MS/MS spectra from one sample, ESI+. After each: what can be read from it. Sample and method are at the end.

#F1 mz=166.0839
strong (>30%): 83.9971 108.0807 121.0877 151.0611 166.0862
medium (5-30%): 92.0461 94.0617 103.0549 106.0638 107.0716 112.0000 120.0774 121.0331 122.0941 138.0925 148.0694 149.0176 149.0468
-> Ion C9H12NO2+, likely [M+H]+ of C9H11NO2; structure open. Retention 232 s.
Fragment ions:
m/z 166.0862 C9H12NO2+ (precursor)
m/z 122.0941 C8H12N+ (CO2 lost)
m/z 108.0807 C7H10N+ (C2H2O2 lost)
m/z 106.0638 C7H8N+ (C2H4O2 lost)
m/z 103.0549 C8H7+ (CH5NO2 lost)
Chance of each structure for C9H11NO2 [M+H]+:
2-(4-ethyl-3-pyridinyl)acetic acid, CCc1ccncc1CC(=O)O (in silico), p=0.06
2-(5-ethyl-3-pyridinyl)acetic acid, CCc1cncc(CC(=O)O)c1, p=0.04
2-(6-ethyl-3-pyridinyl)acetic acid, CCc1ccc(CC(=O)O)cn1 (in silico), p=0.03
none of these, p=0.87

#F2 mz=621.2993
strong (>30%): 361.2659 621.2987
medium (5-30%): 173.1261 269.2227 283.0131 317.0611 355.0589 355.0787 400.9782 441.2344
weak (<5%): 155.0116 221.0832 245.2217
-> Probably LPI 18:1, C27H51O12P, as [M+Na]+. Another ion of the same compound would help confirm this. Retention 231 s.
Fragment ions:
m/z 621.2987 C27H51NaO12P+ (precursor)
m/z 441.2344 C21H39NaO6P+
m/z 361.2659 C21H38NaO3+

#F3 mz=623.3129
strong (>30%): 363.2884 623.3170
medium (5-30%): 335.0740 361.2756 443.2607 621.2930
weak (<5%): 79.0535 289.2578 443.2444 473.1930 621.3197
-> Tentatively the lipid LPI 20:3 (C29H51O12P, [M+H]+). Retention 231 s.
Fragment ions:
m/z 623.3170 C29H52O12P+ (precursor)
m/z 443.2607 C23H39O8+
m/z 363.2884 C23H39O3+
m/z 361.2756 C23H37O3+

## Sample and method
Study design: Metabolites in vinegar were profiled by UPLC-QTOF-MS.
Preparation in this study: UPLC-QTOF-MS of vinegar, positive mode.
Run type: pooled QC
Method: positive mode UPLC-QTOF
Dataset: Analysis of metabolites in vinegar using UPLC-Qtof-MS
